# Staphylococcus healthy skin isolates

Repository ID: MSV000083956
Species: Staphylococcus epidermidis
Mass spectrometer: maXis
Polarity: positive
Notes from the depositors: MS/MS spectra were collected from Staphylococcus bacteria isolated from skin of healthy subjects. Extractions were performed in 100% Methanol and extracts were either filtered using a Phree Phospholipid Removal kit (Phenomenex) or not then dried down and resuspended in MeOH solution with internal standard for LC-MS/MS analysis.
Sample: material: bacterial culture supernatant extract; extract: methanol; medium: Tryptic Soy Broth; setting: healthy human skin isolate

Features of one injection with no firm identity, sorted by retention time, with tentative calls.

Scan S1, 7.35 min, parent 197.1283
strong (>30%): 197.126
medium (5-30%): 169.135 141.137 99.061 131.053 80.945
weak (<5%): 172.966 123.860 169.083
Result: Ion formula probably C10H17N2O2+. This scan alone may not settle the call.

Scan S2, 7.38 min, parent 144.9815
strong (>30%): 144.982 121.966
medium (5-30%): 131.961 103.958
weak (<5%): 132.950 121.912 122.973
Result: Likely inorganic or metal-containing ion.

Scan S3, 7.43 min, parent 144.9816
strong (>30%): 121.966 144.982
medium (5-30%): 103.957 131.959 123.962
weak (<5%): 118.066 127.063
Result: Likely inorganic or metal-containing ion.

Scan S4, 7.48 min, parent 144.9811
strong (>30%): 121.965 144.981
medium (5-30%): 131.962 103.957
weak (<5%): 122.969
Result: Likely inorganic or metal-containing ion.

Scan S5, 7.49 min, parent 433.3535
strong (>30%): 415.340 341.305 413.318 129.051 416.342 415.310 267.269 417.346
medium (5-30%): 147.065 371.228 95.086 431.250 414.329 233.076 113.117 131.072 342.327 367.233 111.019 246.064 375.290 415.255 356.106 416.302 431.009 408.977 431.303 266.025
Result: Ion formula probably C24H49O6+. This scan alone may not settle the call. Much of the strong signal is not assigned to this ion.

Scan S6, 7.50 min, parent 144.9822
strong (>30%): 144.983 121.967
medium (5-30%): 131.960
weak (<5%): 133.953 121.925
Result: Likely inorganic or metal-containing ion.

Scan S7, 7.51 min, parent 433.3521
strong (>30%): 415.344 [C24H47O5+ (loss of H2O)] 341.308 [C21H41O3+ (loss of C3H8O3)]
medium (5-30%): 416.349 95.087 [C7H11+] 413.324 342.302 326.298 343.293 119.073 131.069 [C6H11O3+] 290.018 416.309 267.266 [C18H35O+ (loss of C6H14O5)] 416.047 147.070 279.219 [C14H31O5+ (loss of C10H18O)] 95.051 431.319 139.150 196.870 267.223 268.255 415.759 339.202 339.268 417.354 271.821 341.773
weak (<5%): 342.154
Result: Tentatively 3-(2,3-Dihydroxypropoxy)-2-hydroxypropyl stearate, CCCCCCCCCCCCCCCCCC(=O)OCC(O)COCC(O)CO or a related isomer (C24H48O6, [M+H]+). Likely class: Glycerolipids.
Ranked candidates for C24H48O6 [M+H]+: 3-(2,3-Dihydroxypropoxy)-2-hydroxypropyl stearate, CCCCCCCCCCCCCCCCCC(=O)OCC(O)COCC(O)CO, p=0.33; CC(C)CCCCCCCCCCCCCCC(=O)OCC(O)COCC(O)CO, p=0.11; [2-(2,3-dihydroxypropoxy)-3-hydroxypropyl] octadecanoate, CCCCCCCCCCCCCCCCCC(=O)OCC(CO)OCC(O)CO, p=0.03; something else, p=0.53

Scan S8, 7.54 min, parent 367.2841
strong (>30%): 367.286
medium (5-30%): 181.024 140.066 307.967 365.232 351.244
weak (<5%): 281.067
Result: Ion formula probably C20H40NaO4+. This ion alone may not settle the call.

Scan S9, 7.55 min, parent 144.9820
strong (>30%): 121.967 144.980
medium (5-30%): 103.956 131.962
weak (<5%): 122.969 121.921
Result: Likely inorganic or metal-containing ion.

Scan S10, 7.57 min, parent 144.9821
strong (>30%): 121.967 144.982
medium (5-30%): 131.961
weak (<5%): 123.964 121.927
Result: Likely inorganic or metal-containing ion.

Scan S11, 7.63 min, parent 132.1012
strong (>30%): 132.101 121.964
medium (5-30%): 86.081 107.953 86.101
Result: The ion is C6H14NO2+.

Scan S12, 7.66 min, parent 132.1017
strong (>30%): 132.102 [C6H14NO2+ precursor] 86.096 [C5H12N+ (loss of CH2O2)]
medium (5-30%): 121.961 103.953 121.937
Result: C6H14NO2+; most likely C6H13NO2 as [M+H]+. No structure assigned. Likely class: Carboxylic acids and derivatives.
Ranked candidates for C6H13NO2 [M+H]+: Isoleucine, CCC(C)C(N)C(=O)O, p=0.30; Leucine, CC(C)CC(N)C(=O)O, p=0.05; something else, p=0.65

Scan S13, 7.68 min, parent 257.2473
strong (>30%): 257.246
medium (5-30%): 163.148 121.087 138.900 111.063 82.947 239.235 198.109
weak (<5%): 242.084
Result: Ion formula probably C16H33O2+. This scan alone may not settle the call.

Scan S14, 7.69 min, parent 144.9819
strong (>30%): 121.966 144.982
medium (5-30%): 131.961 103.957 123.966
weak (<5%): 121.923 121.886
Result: Likely inorganic or metal-containing ion.

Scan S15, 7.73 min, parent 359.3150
strong (>30%): 267.265 [C18H35O+ (loss of C3H8O3)] 341.305 [C21H41O3+ (loss of H2O)]
medium (5-30%): 109.104 342.308 95.085 [C7H11+] 111.120 341.259 268.268 359.317 [C21H43O4+ precursor] 268.232 165.167 249.252
weak (<5%): 83.085 [C6H11+] 285.050 267.214 285.280 188.170 137.129 82.074 142.163 97.103 163.909 112.122 286.284
Result: A weak lead: MG 18:0, C21H42O4, [M+H]+. This scan alone may not settle the call.
